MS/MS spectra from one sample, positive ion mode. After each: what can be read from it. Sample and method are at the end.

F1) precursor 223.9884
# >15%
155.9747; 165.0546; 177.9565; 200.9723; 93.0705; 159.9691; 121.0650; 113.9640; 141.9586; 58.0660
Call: Reads as inorganic or metal-containing ion. A better scan would help confirm this. Estimated probability 0.78. Retention 0.2 min.

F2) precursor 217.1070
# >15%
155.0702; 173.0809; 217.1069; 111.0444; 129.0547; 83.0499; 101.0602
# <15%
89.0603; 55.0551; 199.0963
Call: [M+H]+ of C10H16O5; a weak lead is Lactone G (AA-DEG), O=C1CCCCC(=O)OCCOCCO1 or something close to it. Estimated probability 0.63. Retention 0.7 min.
Peaks: 55.0551 C4H7+ | 83.0499 C5H7O+ | 89.0603 C4H9O2+ | 101.0602 C5H9O2+ | 111.0444 C6H7O2+ | 129.0547 C6H9O3+ (loss of C4H8O2) | 155.0702 C8H11O3+ (loss of C2H6O2) | 173.0809 C8H13O4+ (loss of C2H4O) | 199.0963 C10H15O4+ (loss of H2O) | 217.1069 precursor
Candidates for C10H16O5 [M+H]+, with the chance of each: Lactone G (AA-DEG), O=C1CCCCC(=O)OCCOCCO1, p=0.36 | other, p=0.64

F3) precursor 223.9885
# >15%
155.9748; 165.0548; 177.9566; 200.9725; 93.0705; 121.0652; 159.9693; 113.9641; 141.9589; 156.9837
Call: Reads as inorganic or metal-containing ion. A better scan would help confirm this. Estimated probability 0.78. Retention 0.6 min.

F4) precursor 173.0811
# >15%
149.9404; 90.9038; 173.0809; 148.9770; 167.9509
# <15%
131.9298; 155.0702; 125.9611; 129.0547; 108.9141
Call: Ion formula C8H13O4+; adduct and structure open. A better scan would help confirm this. Much of the strong signal is not assigned to this ion. Retention 0.5 min.

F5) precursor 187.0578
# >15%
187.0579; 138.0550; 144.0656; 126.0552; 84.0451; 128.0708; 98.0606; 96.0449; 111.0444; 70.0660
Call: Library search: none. Formula: undetermined. Small ions: 96.0449 C5H6NO+, 84.0451 C4H6NO+. Commonly read as 84.0451 (glutamate or glutamine fragment), though other structures fit. Retention 1.2 min.

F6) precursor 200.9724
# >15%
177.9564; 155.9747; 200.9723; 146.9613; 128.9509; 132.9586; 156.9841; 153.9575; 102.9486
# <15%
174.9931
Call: Reads as inorganic or metal-containing ion. Estimated probability 0.80. Retention 0.4 min.

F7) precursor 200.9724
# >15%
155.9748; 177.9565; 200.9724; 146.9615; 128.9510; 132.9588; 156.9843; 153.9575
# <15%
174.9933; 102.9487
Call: Reads as inorganic or metal-containing ion. Estimated probability 0.80. Retention 0.6 min.

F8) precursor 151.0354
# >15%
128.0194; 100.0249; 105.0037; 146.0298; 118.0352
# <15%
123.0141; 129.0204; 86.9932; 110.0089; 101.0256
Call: Likely magnesium adduct ion: MgC5H7N2O2+. Estimated probability 0.79. Retention 1.0 min.

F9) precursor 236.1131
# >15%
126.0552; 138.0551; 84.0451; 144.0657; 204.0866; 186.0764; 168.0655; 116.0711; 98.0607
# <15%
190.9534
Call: [M+H]+ of C9H17NO6; a weak lead is Methyl 2-acetamido-2-deoxy-glucopyranoside, COC1OC(CO)C(O)C(O)C1NC(C)=O or something close to it. Likely class: Organooxygen compounds. Estimated probability 0.53. Retention 1.2 min.
Peaks: 84.0451 C4H6NO+ | 98.0607 C5H8NO+ | 116.0711 C5H10NO2+ | 126.0552 C6H8NO2+ | 138.0551 C7H8NO2+ (loss of C2H10O4) | 144.0657 C6H10NO3+ (loss of C3H8O3) | 168.0655 C8H10NO3+ (loss of CH8O3) | 186.0764 C8H12NO4+ (loss of CH6O2) | 204.0866 C8H14NO5+ (loss of CH4O)

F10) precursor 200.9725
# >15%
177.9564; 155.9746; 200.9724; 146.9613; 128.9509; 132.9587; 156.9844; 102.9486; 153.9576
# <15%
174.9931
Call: Reads as inorganic or metal-containing ion. Estimated probability 0.80. Retention 0.2 min.

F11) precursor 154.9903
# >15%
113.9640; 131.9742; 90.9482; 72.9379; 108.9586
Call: Reads as inorganic or metal-containing ion. Estimated probability 0.80. Retention 0.6 min.

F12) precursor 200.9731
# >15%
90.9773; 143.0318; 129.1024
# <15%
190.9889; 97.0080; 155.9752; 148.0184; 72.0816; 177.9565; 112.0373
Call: Likely iron adduct ion: FeC6H6N2ONa+. A better scan would help confirm this. Estimated probability 0.94. Retention 1.0 min.

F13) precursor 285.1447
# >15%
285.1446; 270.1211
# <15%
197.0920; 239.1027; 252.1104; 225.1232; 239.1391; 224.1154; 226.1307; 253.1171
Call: Likely Palythene, CC=CNC1=C(OC)C(=NCC(=O)O)CC(O)(CO)C1 (C13H20N2O5, [M+H]+). Likely class: Carboxylic acids and derivatives. Estimated probability 0.76. Retention 1.2 min.
Peaks: 197.0920 C9H13N2O3+ (loss of C4H8O2) | 224.1154 C11H16N2O3+• | 225.1232 C11H17N2O3+ (piece *N=C1CC(O)(CO)CC(NC=CC)=C1OC) | 239.1027 C11H15N2O4+ (loss of C2H6O) | 239.1391 C12H19N2O3+ (loss of CH2O2) | 252.1104 C12H16N2O4+• | 270.1211 C12H18N2O5+• | 285.1446 precursor
Candidates for C13H20N2O5 [M+H]+, with the chance of each: Palythene, CC=CNC1=C(OC)C(=NCC(=O)O)CC(O)(CO)C1, p=0.76 | other, p=0.24

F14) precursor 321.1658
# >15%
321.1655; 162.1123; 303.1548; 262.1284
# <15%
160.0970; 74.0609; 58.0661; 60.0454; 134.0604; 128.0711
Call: Likely formula C13H24N2O7 ([M+H]+, ion C13H25N2O7+). Estimated probability 0.83. Retention 1.2 min.
Peaks: 58.0661 C3H8N+ | 60.0454 C2H6NO+ | 74.0609 C3H8NO+ | 128.0711 C6H10NO2+ | 134.0604 C8H8NO+ | 160.0970 C7H14NO3+ | 162.1123 C7H16NO3+ | 321.1655 precursor

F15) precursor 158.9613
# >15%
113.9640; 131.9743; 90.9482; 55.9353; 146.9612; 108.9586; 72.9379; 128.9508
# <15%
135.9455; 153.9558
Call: Reads as inorganic or metal-containing ion. Estimated probability 0.80. Retention 0.7 min.

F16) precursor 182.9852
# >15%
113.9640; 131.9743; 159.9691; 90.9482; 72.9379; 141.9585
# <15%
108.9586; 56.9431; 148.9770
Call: Reads as inorganic or metal-containing ion. Estimated probability 0.80. Retention 0.7 min.

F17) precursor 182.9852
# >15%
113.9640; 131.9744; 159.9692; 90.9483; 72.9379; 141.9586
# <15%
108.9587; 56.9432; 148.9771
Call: Reads as inorganic or metal-containing ion. Estimated probability 0.80. Retention 0.6 min.

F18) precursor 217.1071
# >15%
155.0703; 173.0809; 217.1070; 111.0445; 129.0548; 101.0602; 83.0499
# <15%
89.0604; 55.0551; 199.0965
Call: [M+H]+ of C10H16O5; a weak lead is Lactone G (AA-DEG), O=C1CCCCC(=O)OCCOCCO1 or something close to it. Estimated probability 0.63. Retention 0.4 min.
Peaks: 55.0551 C4H7+ | 83.0499 C5H7O+ | 89.0604 C4H9O2+ | 101.0602 C5H9O2+ | 111.0445 C6H7O2+ | 129.0548 C6H9O3+ (loss of C4H8O2) | 155.0703 C8H11O3+ (loss of C2H6O2) | 173.0809 C8H13O4+ (loss of C2H4O) | 199.0965 C10H15O4+ (loss of H2O) | 217.1070 precursor
Candidates for C10H16O5 [M+H]+, with the chance of each: Lactone G (AA-DEG), O=C1CCCCC(=O)OCCOCCO1, p=0.36 | other, p=0.64

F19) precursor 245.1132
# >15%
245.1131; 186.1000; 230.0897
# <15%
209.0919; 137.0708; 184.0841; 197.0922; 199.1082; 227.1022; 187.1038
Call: Likely Palythine, COC1=C(NCC(=O)O)CC(O)(CO)CC1=N (C10H16N2O5, [M+H]+). Likely class: Carboxylic acids and derivatives. Estimated probability 0.79. Retention 1.1 min.
Peaks: 137.0708 C7H9N2O+ | 197.0922 C9H13N2O3+ (loss of CH4O2) | 199.1082 C9H15N2O3+ (loss of CH2O2) | 209.0919 C10H13N2O3+ (loss of 2 H2O) | 230.0897 C9H14N2O5+• | 245.1131 precursor
Candidates for C10H16N2O5 [M+H]+, with the chance of each: Palythine, COC1=C(NCC(=O)O)CC(O)(CO)CC1=N, p=0.79 | other, p=0.21

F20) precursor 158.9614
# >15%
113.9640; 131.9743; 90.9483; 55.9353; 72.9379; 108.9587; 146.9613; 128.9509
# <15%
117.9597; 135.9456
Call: Reads as inorganic or metal-containing ion. Estimated probability 0.80. Retention 0.2 min.

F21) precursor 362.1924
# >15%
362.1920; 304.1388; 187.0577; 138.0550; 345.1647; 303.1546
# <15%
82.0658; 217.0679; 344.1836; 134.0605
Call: Likely formula C15H27N3O7 ([M+H]+, ion C15H28N3O7+). Estimated probability 0.80. Retention 1.2 min.
Peaks: 82.0658 C5H8N+ | 134.0605 C8H8NO+ | 138.0550 C7H8NO2+ | 344.1836 C15H26N3O6+ (loss of H2O) | 362.1920 precursor

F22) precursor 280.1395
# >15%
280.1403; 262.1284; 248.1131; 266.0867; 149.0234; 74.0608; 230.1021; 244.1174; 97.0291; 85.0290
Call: Likely formula C11H21NO7 ([M+H]+, ion C11H22NO7+). Estimated probability 0.84. Retention 1.2 min.
Peaks: 74.0608 C3H8NO+ | 85.0290 C4H5O2+ | 97.0291 C5H5O2+ | 149.0234 C8H5O3+ | 230.1021 C10H16NO5+ (loss of CH6O2) | 248.1131 C10H18NO6+ (loss of CH4O) | 262.1284 C11H20NO6+ (loss of H2O) | 280.1403 precursor

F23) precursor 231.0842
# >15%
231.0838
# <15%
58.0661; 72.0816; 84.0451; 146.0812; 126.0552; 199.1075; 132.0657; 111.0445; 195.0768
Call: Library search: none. Formula: undetermined. Small ions: 126.0552 C6H8NO2+, 84.0451 C4H6NO+. Commonly read as 84.0451 (glutamate or glutamine fragment), though other structures fit. Retention 1.1 min.

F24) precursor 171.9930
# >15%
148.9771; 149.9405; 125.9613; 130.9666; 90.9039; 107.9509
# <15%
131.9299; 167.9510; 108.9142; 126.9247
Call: Reads as inorganic or metal-containing ion. Estimated probability 0.80. Retention 0.6 min.

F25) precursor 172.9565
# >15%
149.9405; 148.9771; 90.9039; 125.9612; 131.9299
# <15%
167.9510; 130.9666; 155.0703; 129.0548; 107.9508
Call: Reads as inorganic or metal-containing ion. Estimated probability 0.80. Retention 0.4 min.

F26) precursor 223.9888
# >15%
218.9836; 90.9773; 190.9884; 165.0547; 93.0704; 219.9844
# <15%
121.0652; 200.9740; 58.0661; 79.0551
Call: Reads as inorganic or metal-containing ion. A better scan would help confirm this. Estimated probability 0.78. Retention 1.0 min.

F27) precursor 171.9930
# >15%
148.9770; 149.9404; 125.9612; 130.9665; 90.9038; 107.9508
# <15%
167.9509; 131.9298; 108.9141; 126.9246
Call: Reads as inorganic or metal-containing ion. Estimated probability 0.80. Retention 0.2 min.

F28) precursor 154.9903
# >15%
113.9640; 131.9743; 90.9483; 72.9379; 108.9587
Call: Reads as inorganic or metal-containing ion. Estimated probability 0.80. Retention 0.2 min.

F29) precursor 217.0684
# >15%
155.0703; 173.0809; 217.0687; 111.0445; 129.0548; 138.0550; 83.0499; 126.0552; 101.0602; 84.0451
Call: Best ion formula, uncertain: C7H14NaO6+. This spectrum alone may not be enough to confirm it. Retention 1.3 min.

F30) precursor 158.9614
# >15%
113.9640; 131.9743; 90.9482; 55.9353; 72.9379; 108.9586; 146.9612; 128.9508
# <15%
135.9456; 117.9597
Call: Reads as inorganic or metal-containing ion. Estimated probability 0.80. Retention 0.4 min.

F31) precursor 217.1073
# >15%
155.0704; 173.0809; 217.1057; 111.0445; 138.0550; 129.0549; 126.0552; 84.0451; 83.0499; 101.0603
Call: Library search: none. Formula: undetermined. Small ions: 155.0704 C8H11O3+, 138.0550 C7H8NO2+, 129.0549 C6H9O3+, 111.0445 C6H7O2+, 101.0603 C5H9O2+, 84.0451 C4H6NO+, 83.0499 C5H7O+. Commonly read as 84.0451 (glutamate or glutamine fragment), though other structures fit. Retention 1.3 min.

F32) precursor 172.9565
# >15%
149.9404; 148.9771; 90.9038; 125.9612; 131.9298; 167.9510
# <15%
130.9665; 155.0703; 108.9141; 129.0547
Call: Reads as inorganic or metal-containing ion. Estimated probability 0.80. Retention 0.2 min.

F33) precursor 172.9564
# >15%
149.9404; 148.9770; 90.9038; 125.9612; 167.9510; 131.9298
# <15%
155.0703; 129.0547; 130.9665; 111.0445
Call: Reads as inorganic or metal-containing ion. Estimated probability 0.80. Retention 0.6 min.

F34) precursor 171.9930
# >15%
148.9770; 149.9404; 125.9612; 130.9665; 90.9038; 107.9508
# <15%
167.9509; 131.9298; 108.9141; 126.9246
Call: Reads as inorganic or metal-containing ion. Estimated probability 0.80. Retention 0.4 min.

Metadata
Listed for the study as a whole: Synechococcus, environmental samples
Acquired on: Q Exactive
Method: Neg mode, MS1
Material: marine DOM
Data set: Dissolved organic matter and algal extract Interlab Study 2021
